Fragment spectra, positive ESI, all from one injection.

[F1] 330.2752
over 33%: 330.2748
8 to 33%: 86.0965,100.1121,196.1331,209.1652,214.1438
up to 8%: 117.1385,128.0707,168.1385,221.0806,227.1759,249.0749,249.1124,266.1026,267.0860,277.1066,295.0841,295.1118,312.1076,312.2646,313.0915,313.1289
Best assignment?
Losses from the precursor: H2O to 312.2646. Ranked ion formulas (unconfirmed): C17H36N3O3+ (score 0.62, explains 41%). If right, neutral C17H35N3O3, [M+H]+. Under C17H36N3O3+: fragment formulas: 312.2646 C17H34N3O2+, 227.1759 C12H23N2O2+, 214.1438 C11H20NO3+, 168.1385 C10H18NO+, 128.0707 C6H10NO2+, 117.1385 C6H17N2+, 100.1121 C6H14N+, 86.0965 C5H12N+. Observed at 170 s.

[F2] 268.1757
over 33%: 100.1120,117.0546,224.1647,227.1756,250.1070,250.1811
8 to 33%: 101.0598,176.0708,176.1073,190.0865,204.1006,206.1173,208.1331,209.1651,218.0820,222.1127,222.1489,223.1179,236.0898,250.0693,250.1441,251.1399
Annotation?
Composition C11H26NO6+; not identified further. This scan alone may not settle the call. Observed at 172 s.

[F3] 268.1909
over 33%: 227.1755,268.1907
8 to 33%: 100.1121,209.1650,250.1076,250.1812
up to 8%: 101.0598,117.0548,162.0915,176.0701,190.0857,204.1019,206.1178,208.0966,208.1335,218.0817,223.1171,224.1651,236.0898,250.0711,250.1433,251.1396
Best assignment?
Ion formula probably C15H26NO3+. Observed at 173 s.

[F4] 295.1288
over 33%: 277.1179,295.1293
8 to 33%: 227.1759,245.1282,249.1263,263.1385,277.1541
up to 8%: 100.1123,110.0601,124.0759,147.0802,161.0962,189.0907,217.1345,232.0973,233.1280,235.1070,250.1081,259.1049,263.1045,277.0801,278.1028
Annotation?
C14H19N2O5+; most likely C14H18N2O5 as [M+H]+. No structure assigned. Observed at 174 s.
Structure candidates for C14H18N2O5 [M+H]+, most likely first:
- 0.08 NC(=O)CCC(NC(Cc1ccccc1)C(=O)O)C(=O)O
- 0.05 Aspartame, COC(=O)C(Cc1ccccc1)NC(=O)C(N)CC(=O)O
- 0.87 something else
Assigned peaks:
- 100.1123: C6H14N+ (C8H5NO5 lost)
- 110.0601: C6H8NO+ (C8H11NO4 lost)
- 124.0759: C7H10NO+ (C7H9NO4 lost)
- 147.0802: C10H11O+ (C4H8N2O4 lost)
- 161.0962: C11H13O+ (C3H6N2O4 lost)
- 189.0907: C12H13O2+ (C2H6N2O3 lost)
- 217.1345: C13H17N2O+ (CH2O4 lost)
- 232.0973: C13H14NO3+ (CH5NO2 lost)
- 233.1280: C13H17N2O2+ (CH2O3 lost)
- 235.1070: C12H15N2O3+ (C2H4O2 lost)
- 250.1081: C13H16NO4+ (CH3NO lost)
- 277.1179: C14H17N2O4+ (H2O lost)
- 278.1028: C14H16NO5+ (NH3 lost)
- 295.1293: precursor

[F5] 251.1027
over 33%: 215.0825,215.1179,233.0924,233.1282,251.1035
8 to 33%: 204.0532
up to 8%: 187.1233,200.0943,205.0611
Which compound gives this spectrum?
Ion formula probably C12H15N2O4+. Observed at 177 s.
Assigned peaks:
- 205.0611: C10H9N2O3+ (C2H6O lost)
- 215.0825: C12H11N2O2+ (2 H2O lost)
- 233.0924: C12H13N2O3+ (H2O lost)
- 251.1035: precursor

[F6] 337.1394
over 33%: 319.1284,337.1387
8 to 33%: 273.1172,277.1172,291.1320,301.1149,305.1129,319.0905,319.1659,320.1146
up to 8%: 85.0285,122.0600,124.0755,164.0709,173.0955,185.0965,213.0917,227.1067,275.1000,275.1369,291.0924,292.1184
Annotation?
Ion formula probably C16H21N2O6+. Observed at 180 s.
Assigned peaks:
- 85.0285: C4H5O2+
- 122.0600: C7H8NO+
- 124.0755: C7H10NO+
- 164.0709: C9H10NO2+ (C7H11NO4 lost)
- 173.0955: C12H13O+ (C4H8N2O5 lost)
- 185.0965: C13H13O+ (C3H8N2O5 lost)
- 213.0917: C14H13O2+ (C2H8N2O4 lost)
- 227.1067: C15H15O2+ (CH6N2O4 lost)
- 292.1184: C15H18NO5+ (CH3NO lost)
- 305.1129: C15H17N2O5+ (CH4O lost)
- 319.1284: C16H19N2O5+ (H2O lost)
- 337.1387: precursor

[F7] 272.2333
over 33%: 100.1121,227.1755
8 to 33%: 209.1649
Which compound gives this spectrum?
Losses from the precursor: C2H7N to 227.1755. Ranked ion formulas (unconfirmed): C14H30N3O2+ (score 0.81, explains 84%). If right, neutral C14H29N3O2, [M+H]+. Under C14H30N3O2+: peaks explained: 227.1755 C12H23N2O2+, 209.1649 C12H21N2O+, 100.1121 C6H14N+. Observed at 181 s.

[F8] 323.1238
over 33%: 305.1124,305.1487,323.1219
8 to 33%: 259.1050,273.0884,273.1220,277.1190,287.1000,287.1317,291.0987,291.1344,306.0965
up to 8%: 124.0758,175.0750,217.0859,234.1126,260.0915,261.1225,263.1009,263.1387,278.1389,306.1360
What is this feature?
Losses from the precursor: NH3 to 306.0965, H2O to 305.1124, CH4O to 291.0987, CH2O2 to 277.1190. Low-mass fragments fit 124.0758 C7H10NO+. Observed at 183 s.

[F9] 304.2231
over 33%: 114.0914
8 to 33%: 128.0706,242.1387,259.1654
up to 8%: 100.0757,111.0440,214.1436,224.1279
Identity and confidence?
Ion formula probably C14H30N3O4+. Observed at 183 s.
Assigned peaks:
- 114.0914: C6H12NO+ (C8H18N2O3 lost)
- 128.0706: C6H10NO2+ (C8H20N2O2 lost)
- 214.1436: C11H20NO3+ (C3H10N2O lost)
- 259.1654: C12H23N2O4+ (C2H7N lost)

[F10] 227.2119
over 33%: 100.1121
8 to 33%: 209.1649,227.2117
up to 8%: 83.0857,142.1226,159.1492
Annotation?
C13H27N2O+; most likely C13H26N2O as [M+H]+. No structure assigned. Observed at 185 s.
Assigned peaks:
- 83.0857: C6H11+ (C7H16N2O lost)
- 100.1121: C6H14N+ (C7H13NO lost)
- 159.1492: C8H19N2O+ (C5H8 lost)
- 227.2117: precursor

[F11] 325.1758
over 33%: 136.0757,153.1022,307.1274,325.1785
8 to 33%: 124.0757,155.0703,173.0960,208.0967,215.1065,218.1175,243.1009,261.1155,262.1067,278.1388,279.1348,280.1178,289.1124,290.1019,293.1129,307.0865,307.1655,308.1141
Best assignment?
Losses from the precursor: H2O to 307.1655, C2H7N to 280.1178, C2H6O to 279.1348. Low-mass fragments fit 155.0703 C8H11O3+, 153.1022 C8H13N2O+, 136.0757 C8H10NO+, 124.0757 C7H10NO+. Observed at 186 s.

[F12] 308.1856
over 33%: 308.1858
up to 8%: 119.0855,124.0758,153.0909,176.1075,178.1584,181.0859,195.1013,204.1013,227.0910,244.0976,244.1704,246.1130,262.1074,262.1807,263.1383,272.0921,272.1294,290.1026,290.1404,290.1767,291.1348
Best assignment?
C17H26NO4+; most likely C17H25NO4 as [M+H]+. No structure assigned. Observed at 193 s.

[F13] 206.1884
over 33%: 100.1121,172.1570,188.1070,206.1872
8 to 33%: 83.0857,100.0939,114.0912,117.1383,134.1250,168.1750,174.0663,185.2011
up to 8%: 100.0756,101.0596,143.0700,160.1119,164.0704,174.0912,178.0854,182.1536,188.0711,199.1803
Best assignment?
Low-mass fragments fit 168.1750 C11H22N+, 100.1121 C6H14N+, 83.0857 C6H11+. Observed at 195 s.

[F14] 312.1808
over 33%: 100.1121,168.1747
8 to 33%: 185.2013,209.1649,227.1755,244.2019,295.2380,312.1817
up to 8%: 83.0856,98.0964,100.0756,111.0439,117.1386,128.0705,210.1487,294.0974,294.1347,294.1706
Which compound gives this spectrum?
Ion formula probably C16H26NO5+. This scan alone may not settle the call. Observed at 195 s.
Assigned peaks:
- 83.0856: C6H11+
- 98.0964: C6H12N+
- 100.0756: C5H10NO+
- 100.1121: C6H14N+
- 111.0439: C6H7O2+
- 128.0705: C6H10NO2+ (C10H16O3 lost)
- 168.1747: C11H22N+ (C5H4O5 lost)
- 210.1487: C12H20NO2+ (C4H6O3 lost)
- 312.1817: precursor

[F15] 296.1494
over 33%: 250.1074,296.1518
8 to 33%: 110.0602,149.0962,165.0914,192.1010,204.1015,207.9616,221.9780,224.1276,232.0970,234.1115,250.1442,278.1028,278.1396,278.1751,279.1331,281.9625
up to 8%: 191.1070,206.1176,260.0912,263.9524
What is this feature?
Losses from the precursor: H2O to 278.1396, CH2O2 to 250.1442, C2H6O to 250.1074. Low-mass fragments fit 165.0914 C10H13O2+, 149.0962 C10H13O+, 110.0602 C6H8NO+. Observed at 196 s.

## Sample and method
Source given for the study: environmental samples
Mass spectrometer: Q Exactive
Study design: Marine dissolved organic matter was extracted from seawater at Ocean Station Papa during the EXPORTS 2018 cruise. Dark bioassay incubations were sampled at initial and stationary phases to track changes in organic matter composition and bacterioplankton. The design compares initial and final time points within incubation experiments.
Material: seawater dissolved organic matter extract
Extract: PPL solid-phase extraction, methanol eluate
Setting: dark incubation experiment
Dataset: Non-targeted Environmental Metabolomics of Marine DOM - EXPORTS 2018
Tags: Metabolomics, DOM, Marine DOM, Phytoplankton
